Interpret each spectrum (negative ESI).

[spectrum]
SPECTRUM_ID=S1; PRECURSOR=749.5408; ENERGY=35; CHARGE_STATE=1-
(703.5346,100%) "C40H71N4O6- (CH2O2 lost)"
(460.3883,32%) "C28H50N3O2-"
(478.3990,31%) "C28H52N3O3-"
(508.4095,14%) "C29H54N3O4-"
(168.1130,6%) "C8H14N3O-"
(411.2590,5%) "C20H35N4O5-"
(186.1235,5%) "C8H16N3O2-"
(130.0864,4%) "C6H12NO2-"
(689.5209,4%)
Call: Ion formula probably C41H73N4O8-. Eluted at 4.2 min.

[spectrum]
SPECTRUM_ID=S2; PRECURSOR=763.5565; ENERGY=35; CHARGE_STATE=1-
(717.5495,100%) "C41H73N4O6- (CH2O2 lost)"
(478.3987,33%) "C28H52N3O3-"
(460.3883,32%) "C28H50N3O2-"
(508.4092,19%) "C29H54N3O4-"
(168.1133,6%) "C8H14N3O-"
(130.0866,6%) "C6H12NO2-"
(186.1237,5%) "C8H16N3O2-"
(425.2744,5%) "C21H37N4O5-"
Call: Ion formula probably C42H75N4O8-. Eluted at 4.3 min.

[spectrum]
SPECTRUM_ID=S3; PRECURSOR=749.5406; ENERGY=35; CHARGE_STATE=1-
(703.5347,100%) "C40H71N4O6- (CH2O2 lost)"
(460.3883,35%) "C28H50N3O2-"
(478.3988,32%) "C28H52N3O3-"
(508.4092,15%) "C29H54N3O4-"
(689.5205,12%)
(168.1128,6%) "C8H14N3O-"
(186.1233,5%) "C8H16N3O2-"
(411.2587,5%) "C20H35N4O5-"
(130.0862,5%) "C6H12NO2-"
Call: Ion formula probably C41H73N4O8-. Eluted at 4.3 min.

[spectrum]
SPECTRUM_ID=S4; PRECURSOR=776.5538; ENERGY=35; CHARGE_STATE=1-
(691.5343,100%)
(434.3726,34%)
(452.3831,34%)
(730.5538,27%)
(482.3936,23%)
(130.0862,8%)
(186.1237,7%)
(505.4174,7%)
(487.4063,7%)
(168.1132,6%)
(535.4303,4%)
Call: Unknown. Eluted at 4.2 min.

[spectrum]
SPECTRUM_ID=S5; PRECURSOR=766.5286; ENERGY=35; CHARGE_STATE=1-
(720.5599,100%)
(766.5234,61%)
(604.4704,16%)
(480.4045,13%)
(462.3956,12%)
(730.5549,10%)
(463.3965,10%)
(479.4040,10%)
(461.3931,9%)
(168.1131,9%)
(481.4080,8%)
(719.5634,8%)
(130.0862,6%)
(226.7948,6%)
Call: Unassigned. The spectrum may be mixed. Eluted at 4.3 min.

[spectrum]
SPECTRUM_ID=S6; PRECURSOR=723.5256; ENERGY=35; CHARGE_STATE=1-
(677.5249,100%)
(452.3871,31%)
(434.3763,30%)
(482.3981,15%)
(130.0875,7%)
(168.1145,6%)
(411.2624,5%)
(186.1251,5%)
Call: Ion formula probably C39H71N4O8-. Eluted at 4.2 min.

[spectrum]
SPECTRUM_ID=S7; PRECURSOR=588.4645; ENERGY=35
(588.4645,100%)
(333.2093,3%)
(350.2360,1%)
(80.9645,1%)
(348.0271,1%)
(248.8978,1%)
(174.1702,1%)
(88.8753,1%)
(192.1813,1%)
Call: Tentative formulas, best first: C33H66NO5S- (score 0.12, explains 47%). Eluted at 4.2 min.

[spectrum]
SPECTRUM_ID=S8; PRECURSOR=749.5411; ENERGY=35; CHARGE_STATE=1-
(703.5350,100%) "C40H71N4O6- (CH2O2 lost)"
(478.3990,27%) "C28H52N3O3-"
(460.3886,20%) "C28H50N3O2-"
(508.4095,15%) "C29H54N3O4-"
(689.5212,11%)
(186.1241,5%) "C8H16N3O2-"
(168.1135,4%) "C8H14N3O-"
Call: Ion formula probably C41H73N4O8-. Eluted at 4.3 min.

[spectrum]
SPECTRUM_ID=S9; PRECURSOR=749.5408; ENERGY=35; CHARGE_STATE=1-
(703.5349,100%) "C40H71N4O6- (CH2O2 lost)"
(460.3886,30%) "C28H50N3O2-"
(478.3991,30%) "C28H52N3O3-"
(508.4097,15%) "C29H54N3O4-"
(411.2591,6%) "C20H35N4O5-"
(168.1131,6%) "C8H14N3O-"
(186.1235,4%) "C8H16N3O2-"
(130.0865,4%) "C6H12NO2-"
Call: Ion formula probably C41H73N4O8-. Eluted at 4.2 min.

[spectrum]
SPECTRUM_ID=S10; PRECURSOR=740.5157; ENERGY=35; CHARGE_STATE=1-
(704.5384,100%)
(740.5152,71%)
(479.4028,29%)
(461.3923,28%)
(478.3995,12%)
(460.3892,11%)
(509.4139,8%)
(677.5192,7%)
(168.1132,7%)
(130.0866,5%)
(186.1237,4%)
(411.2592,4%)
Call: Precursor loses HCl to 704.5384. Eluted at 4.2 min.

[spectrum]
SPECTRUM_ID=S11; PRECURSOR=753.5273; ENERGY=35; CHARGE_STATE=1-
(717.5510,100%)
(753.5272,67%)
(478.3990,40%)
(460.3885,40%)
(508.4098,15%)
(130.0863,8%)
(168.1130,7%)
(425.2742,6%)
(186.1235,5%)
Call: Precursor loses HCl to 717.5510. Eluted at 4.3 min.

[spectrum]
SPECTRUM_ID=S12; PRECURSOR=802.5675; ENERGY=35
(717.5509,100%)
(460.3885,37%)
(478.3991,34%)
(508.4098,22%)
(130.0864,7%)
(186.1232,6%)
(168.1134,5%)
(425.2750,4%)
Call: Unknown. Eluted at 4.3 min.

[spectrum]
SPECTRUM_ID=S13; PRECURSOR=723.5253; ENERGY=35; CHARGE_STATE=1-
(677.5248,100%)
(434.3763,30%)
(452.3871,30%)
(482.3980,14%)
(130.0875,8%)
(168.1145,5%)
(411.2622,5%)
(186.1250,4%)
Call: Ion formula probably C39H71N4O8-. Eluted at 4.2 min.

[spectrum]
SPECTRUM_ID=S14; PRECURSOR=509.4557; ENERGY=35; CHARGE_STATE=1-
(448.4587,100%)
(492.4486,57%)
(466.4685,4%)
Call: Ion formula probably C32H61O4-. Much of the strong signal is not assigned to this ion. Eluted at 4.3 min.

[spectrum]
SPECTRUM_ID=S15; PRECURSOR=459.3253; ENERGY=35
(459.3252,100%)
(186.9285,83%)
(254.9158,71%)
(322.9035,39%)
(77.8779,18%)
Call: Ion formula probably C32H43O2-. Another ion of the same compound would help confirm this. Much of the strong signal is not assigned to this ion. Eluted at 4.2 min.

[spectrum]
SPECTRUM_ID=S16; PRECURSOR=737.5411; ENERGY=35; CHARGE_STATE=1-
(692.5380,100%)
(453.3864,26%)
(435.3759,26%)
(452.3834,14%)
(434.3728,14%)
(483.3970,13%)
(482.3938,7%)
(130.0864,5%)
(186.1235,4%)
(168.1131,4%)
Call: Ion formula C40H73N4O8-; adduct and structure open. A better scan would help confirm this. Eluted at 4.2 min.

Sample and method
Organism: Homo sapiens
Acquired on: Obitrap ID-X Tribrid
Decomposition stage: Skeletonised
Material: tibial bone
Method: HILIC, negative ESI, metabolomics
Clinical group: deceased body donor
Time: 872 days post-mortem
Project: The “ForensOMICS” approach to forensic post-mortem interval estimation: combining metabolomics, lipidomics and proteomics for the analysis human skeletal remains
